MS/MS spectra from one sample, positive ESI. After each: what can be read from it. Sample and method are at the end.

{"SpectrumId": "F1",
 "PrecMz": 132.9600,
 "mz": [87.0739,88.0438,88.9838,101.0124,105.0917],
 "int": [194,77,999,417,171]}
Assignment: Reads as inorganic or metal-containing ion. This scan alone may not settle the call. Retention 551 s.

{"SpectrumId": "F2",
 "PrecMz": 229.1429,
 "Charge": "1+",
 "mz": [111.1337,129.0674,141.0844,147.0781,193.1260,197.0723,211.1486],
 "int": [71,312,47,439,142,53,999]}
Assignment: Tentative composition C12H21O4+. This scan alone may not settle the call. Much of the strong signal is not assigned to this ion. Retention 551 s.

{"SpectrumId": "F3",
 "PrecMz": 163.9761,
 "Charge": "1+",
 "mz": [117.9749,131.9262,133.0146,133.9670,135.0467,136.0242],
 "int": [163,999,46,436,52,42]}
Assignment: Reads as inorganic or metal-containing ion. This scan alone may not settle the call. Retention 551 s.

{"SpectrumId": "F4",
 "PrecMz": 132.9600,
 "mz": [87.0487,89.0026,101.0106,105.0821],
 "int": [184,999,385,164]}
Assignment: Reads as inorganic or metal-containing ion. This scan alone may not settle the call. Retention 552 s.

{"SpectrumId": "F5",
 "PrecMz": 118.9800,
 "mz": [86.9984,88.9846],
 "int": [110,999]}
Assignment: Reads as inorganic or metal-containing ion. This scan alone may not settle the call. Retention 552 s.

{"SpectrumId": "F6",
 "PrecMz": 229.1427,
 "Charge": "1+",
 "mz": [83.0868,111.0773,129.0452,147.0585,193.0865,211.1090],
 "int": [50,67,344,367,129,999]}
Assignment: The ion is C12H21O4+. This scan alone may not settle the call. Much of the strong signal is not assigned to this ion. Retention 552 s.

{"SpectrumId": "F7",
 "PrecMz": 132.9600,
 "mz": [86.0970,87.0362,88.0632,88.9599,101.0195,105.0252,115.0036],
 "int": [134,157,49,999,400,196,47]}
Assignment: Reads as inorganic or metal-containing ion. This scan alone may not settle the call. Retention 553 s.

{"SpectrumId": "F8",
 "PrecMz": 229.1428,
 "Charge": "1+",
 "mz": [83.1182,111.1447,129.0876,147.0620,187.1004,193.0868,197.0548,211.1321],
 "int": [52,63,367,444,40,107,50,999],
 "label": ["","","","","","","","C12H19O3+"]}
Assignment: Tentative composition C12H21O4+. This scan alone may not settle the call. Retention 553 s.

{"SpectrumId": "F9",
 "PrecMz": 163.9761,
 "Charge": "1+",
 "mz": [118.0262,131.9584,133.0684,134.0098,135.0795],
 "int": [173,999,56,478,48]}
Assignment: Reads as inorganic or metal-containing ion. This scan alone may not settle the call. Retention 553 s.

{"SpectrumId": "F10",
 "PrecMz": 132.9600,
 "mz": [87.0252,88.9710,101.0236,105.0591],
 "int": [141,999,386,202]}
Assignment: Reads as inorganic or metal-containing ion. This scan alone may not settle the call. Retention 554 s.

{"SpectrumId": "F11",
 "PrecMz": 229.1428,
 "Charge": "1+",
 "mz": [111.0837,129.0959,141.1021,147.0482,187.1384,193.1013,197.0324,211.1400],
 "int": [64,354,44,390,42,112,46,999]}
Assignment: The ion is C12H21O4+. This scan alone may not settle the call. Much of the strong signal is not assigned to this ion. Retention 554 s.

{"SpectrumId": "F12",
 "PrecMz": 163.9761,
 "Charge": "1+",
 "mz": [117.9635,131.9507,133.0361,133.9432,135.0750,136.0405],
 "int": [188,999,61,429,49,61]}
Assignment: Reads as inorganic or metal-containing ion. This scan alone may not settle the call. Retention 554 s.

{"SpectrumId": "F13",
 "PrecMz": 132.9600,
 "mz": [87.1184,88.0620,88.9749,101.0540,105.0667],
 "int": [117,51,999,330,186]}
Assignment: Reads as inorganic or metal-containing ion. This scan alone may not settle the call. Retention 555 s.

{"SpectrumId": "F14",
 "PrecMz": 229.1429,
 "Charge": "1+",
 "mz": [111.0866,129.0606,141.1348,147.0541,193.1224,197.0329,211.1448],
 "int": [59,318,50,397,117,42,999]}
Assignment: Tentative composition C12H21O4+. This scan alone may not settle the call. Much of the strong signal is not assigned to this ion. Retention 555 s.

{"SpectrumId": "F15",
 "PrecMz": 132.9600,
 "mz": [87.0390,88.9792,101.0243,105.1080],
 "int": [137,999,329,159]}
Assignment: Reads as inorganic or metal-containing ion. This scan alone may not settle the call. Retention 556 s.

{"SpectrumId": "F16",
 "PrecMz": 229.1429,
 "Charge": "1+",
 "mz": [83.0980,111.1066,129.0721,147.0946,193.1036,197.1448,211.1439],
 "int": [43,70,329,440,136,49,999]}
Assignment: Tentative composition C12H21O4+. This scan alone may not settle the call. Much of the strong signal is not assigned to this ion. Retention 556 s.

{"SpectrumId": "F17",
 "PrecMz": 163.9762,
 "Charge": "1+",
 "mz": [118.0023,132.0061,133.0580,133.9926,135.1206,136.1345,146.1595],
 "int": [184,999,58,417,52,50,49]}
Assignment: Reads as inorganic or metal-containing ion. This scan alone may not settle the call. Retention 556 s.

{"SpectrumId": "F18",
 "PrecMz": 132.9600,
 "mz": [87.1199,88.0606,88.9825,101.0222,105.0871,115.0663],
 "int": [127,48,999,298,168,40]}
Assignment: Reads as inorganic or metal-containing ion. This scan alone may not settle the call. Retention 557 s.

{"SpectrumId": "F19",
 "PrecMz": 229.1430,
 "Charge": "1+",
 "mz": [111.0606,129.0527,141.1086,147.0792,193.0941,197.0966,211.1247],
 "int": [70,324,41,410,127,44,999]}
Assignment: Tentative composition C12H21O4+. This scan alone may not settle the call. Much of the strong signal is not assigned to this ion. Retention 557 s.

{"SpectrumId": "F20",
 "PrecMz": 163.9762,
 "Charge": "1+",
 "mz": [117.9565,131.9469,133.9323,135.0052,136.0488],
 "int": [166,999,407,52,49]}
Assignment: Reads as inorganic or metal-containing ion. This scan alone may not settle the call. Retention 557 s.

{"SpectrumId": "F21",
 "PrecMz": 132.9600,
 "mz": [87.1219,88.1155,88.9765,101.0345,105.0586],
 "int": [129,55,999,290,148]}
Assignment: Reads as inorganic or metal-containing ion. This scan alone may not settle the call. Retention 558 s.

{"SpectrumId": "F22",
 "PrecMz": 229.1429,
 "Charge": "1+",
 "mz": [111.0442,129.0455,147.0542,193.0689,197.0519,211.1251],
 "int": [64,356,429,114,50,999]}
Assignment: Tentative composition C12H21O4+. This scan alone may not settle the call. Much of the strong signal is not assigned to this ion. Retention 558 s.

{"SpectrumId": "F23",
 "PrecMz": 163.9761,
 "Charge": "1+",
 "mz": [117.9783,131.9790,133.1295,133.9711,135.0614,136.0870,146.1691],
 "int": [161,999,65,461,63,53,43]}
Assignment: Reads as inorganic or metal-containing ion. This scan alone may not settle the call. Retention 558 s.

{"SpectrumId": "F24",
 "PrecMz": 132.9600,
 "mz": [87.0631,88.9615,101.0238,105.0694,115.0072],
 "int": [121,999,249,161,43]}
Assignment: Reads as inorganic or metal-containing ion. This scan alone may not settle the call. Retention 559 s.

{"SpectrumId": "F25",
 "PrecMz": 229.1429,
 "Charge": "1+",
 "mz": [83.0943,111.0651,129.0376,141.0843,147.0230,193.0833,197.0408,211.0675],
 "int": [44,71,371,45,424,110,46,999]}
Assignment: Tentative composition C12H21O4+. This scan alone may not settle the call. Much of the strong signal is not assigned to this ion. Retention 559 s.

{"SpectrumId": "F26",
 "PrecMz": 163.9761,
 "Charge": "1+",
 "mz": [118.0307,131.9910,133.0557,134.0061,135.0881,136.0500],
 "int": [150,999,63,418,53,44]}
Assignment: Reads as inorganic or metal-containing ion. This scan alone may not settle the call. Retention 559 s.

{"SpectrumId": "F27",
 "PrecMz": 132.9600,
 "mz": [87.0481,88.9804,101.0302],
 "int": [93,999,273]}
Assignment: Reads as inorganic or metal-containing ion. This scan alone may not settle the call. Retention 560 s.

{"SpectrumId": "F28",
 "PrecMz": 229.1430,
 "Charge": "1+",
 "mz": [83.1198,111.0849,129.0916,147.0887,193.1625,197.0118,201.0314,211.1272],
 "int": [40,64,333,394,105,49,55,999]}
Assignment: Tentative composition C12H21O4+. This scan alone may not settle the call. Much of the strong signal is not assigned to this ion. Retention 560 s.

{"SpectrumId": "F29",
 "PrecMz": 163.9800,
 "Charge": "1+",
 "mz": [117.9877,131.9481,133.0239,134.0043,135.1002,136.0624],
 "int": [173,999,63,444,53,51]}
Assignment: Reads as iron adduct ion (FeC6H6NO+). This scan alone may not settle the call. Retention 560 s.

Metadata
Source: Homo sapiens
Instrument: LTQ Orbitrap Velos (Thermo Scientific)
Sample metadata: material: maternal plasma
Project: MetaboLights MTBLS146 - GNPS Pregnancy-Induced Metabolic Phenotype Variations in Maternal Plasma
